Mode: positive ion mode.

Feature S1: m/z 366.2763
110.0720 100 C5H8N3+
156.0775 77 C6H10N3O2+
111.0760 11
366.2785 8 precursor
157.0839 5
308.1271 3
ID: C20H36N3O3+; most likely C20H35N3O3 as [M+H]+. No structure assigned. (p = 0.71). It comes off at 5.6 min.

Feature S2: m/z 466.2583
255.2123 100 C19H27+
273.2224 31 C19H29O+
215.1806 31 C16H23+
256.2158 19
199.1496 11 C15H19+
274.2274 9
159.1181 8 C12H15+
135.1177 8 C10H15+
147.1178 7 C11H15+
173.1340 7 C13H17+
161.1343 5 C12H17+
133.1017 5 C10H13+
201.1662 5 C15H21+
216.1854 4
145.1021 4
185.1314 4
141.0187 3
121.1022 2
107.0869 2
123.1179 2
291.2346 2
213.1633 2
171.1163 2
174.1342 2
189.1663 2
227.1824 2
95.0148 2
109.1031 2
200.1536 2
191.1447 2
159.0285 2
105.0701 1
131.0849 1
163.1464 1
162.1364 1
175.1531 1
ID: Best ion formula, uncertain: C26H37NNaO5+. Another ion of the same compound would help confirm this. (p = 0.68). It comes off at 4.8 min.

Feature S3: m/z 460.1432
284.1121 100 C11H19NNaO6+
285.1145 19
257.1005 17 C10H18NaO6+
460.1405 15 precursor
185.0445 7
286.1146 4
194.9920 3
ID: Best ion formula, uncertain: C17H27NNaO12+. Another ion of the same compound would help confirm this. (p = 0.68). It comes off at 1.3 min.

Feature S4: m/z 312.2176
85.0287 100 C4H5O2+
144.1022 18 C7H14NO2+
312.2187 10 precursor
227.1234 10
253.1429 10
81.0711 7 C6H9+
149.0593 6
226.1056 6
156.0786 6
135.1167 5
192.9217 5
ID: Composition C17H30NO4+; not identified further. Likely class: Fatty Acyls. (p = 1.00). It comes off at 4.4 min.

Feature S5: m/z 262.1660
85.0292 100 C4H5O2+
262.1640 25 precursor
145.0493 10
86.0330 10
103.0371 7
144.1014 4
ID: Composition C12H24NO5+; not identified further. Likely class: Fatty Acyls. This scan alone may not settle the call. (p = 0.98). It comes off at 0.4 min.

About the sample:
Species: Homo sapiens
Acquired on: maXis
Clinical group: pregnant
Treatment: after probiotic supplement
Material: urine
Method: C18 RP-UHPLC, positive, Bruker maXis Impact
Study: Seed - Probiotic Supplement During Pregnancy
